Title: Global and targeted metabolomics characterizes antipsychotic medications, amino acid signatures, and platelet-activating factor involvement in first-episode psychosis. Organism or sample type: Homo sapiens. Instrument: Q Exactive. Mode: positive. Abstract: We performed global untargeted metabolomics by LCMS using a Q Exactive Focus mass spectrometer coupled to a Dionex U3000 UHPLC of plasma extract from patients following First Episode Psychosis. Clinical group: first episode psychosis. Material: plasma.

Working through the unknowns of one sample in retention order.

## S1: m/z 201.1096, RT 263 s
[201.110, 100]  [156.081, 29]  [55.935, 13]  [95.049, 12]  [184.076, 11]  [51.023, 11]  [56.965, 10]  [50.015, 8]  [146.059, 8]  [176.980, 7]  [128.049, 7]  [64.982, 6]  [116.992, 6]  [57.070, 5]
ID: Likely inorganic or metal-containing ion. This scan alone may not settle the call. Estimated probability 0.78.

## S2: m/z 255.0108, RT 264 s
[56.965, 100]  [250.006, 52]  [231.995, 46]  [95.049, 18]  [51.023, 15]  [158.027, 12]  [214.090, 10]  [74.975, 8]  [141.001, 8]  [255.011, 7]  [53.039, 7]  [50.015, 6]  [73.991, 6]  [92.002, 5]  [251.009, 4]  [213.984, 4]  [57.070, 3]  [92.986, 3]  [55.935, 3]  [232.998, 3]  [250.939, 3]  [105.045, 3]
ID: Small ions: 53.039 C4H5+, 51.023 C4H3+.

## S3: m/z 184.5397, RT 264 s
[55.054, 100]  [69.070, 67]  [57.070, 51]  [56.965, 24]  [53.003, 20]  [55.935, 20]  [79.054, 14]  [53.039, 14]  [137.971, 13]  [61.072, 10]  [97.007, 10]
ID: No annotation.

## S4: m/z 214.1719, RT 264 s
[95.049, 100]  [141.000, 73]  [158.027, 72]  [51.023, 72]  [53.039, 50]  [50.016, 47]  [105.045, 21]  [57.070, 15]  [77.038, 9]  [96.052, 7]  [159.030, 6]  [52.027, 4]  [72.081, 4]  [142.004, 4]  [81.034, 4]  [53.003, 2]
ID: Unassigned.

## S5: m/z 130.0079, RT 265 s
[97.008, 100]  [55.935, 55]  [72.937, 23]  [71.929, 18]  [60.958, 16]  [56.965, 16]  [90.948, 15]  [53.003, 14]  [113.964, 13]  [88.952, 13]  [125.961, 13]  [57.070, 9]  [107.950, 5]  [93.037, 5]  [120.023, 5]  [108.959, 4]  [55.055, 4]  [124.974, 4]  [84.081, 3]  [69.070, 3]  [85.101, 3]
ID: Likely inorganic or metal-containing ion. Estimated probability 0.80.

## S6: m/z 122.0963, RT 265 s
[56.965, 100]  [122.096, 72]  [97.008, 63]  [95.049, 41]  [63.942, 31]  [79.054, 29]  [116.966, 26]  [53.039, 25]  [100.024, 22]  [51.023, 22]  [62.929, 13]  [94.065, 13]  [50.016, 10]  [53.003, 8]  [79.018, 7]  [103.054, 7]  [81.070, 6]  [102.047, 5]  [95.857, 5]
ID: Ion formula C8H12N+; adduct and structure open. This scan alone may not settle the call. Much of the strong signal is not assigned to this ion.

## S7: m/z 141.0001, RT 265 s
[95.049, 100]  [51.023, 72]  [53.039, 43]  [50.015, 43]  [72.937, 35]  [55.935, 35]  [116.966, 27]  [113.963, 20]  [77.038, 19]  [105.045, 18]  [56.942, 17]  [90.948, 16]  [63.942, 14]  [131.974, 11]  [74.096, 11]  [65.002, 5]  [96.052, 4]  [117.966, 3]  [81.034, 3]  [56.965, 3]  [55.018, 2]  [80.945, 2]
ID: Ion formula C6H5O2S+; adduct and structure open. Possibly formed in the source. Much of the strong signal is not assigned to this ion.

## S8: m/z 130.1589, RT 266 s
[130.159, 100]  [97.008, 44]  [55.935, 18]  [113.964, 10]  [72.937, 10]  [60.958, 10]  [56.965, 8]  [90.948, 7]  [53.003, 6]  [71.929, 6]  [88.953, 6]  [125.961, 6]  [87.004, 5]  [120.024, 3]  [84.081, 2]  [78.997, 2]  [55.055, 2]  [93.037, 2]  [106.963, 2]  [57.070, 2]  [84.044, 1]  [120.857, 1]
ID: Ion formula probably C8H20N+. The call may need more than this one scan.

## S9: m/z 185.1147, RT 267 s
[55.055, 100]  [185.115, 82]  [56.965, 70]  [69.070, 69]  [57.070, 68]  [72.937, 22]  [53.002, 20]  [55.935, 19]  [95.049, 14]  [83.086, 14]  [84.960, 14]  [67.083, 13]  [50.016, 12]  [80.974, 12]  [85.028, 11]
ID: Small ions: 57.070 C4H9+.

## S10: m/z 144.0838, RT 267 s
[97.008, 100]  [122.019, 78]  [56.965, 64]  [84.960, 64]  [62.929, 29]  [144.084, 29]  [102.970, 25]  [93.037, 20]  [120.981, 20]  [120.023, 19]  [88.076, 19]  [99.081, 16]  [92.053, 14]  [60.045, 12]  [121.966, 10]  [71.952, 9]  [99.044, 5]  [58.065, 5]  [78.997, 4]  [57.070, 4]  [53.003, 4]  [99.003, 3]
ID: Unassigned.

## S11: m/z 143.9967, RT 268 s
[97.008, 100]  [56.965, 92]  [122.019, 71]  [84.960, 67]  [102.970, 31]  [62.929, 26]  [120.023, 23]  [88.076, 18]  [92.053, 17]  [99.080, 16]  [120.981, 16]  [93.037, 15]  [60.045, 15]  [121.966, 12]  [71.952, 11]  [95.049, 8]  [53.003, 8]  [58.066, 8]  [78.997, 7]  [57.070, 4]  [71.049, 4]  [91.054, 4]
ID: Unassigned.

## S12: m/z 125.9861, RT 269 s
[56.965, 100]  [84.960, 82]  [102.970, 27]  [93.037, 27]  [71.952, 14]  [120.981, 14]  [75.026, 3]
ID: Likely inorganic or metal-containing ion. Estimated probability 0.80.

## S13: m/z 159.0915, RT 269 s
[95.049, 100]  [159.092, 70] [precursor]  [51.023, 61] [C4H3+]  [50.016, 60] [C4H2+•]  [117.057, 52] [C8H7N+•]  [53.039, 48] [C4H5+]  [130.065, 48] [C9H8N+]  [132.081, 45] [C9H10N+]  [97.008, 25]  [118.065, 23] [C8H8N+]  [55.935, 23]  [115.054, 23] [C9H7+]  [141.000, 22]  [125.003, 20]  [105.044, 20] [C6H5N2+]  [77.039, 14] [C6H5+]  [96.052, 14]  [62.015, 11]  [63.023, 10] [C5H3+]  [72.937, 6]  [91.054, 5] [C7H7+]  [53.003, 5]
ID: Ion formula C10H11N2+; adduct and structure open. Another ion of the same compound would help confirm this. Estimated probability 0.97.

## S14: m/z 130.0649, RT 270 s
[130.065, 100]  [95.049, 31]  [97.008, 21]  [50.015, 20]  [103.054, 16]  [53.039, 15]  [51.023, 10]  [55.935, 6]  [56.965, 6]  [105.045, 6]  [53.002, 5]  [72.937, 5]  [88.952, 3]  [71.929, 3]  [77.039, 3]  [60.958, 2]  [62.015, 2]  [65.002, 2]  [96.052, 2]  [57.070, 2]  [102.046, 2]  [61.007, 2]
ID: Ion formula C9H8N+; adduct and structure open.

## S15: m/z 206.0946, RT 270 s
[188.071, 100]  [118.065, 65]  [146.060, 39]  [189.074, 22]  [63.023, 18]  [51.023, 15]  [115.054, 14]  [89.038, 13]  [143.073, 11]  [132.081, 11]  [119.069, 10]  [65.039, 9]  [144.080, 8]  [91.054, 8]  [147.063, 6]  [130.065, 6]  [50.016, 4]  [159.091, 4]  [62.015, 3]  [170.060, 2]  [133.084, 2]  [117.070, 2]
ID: Small ions: 144.080 C10H10N+, 132.081 C9H10N+, 130.065 C9H8N+, 118.065 C8H8N+, 115.054 C9H7+, 91.054 C7H7+, 89.038 C7H5+, 65.039 C5H5+, 63.023 C5H3+, 51.023 C4H3+.
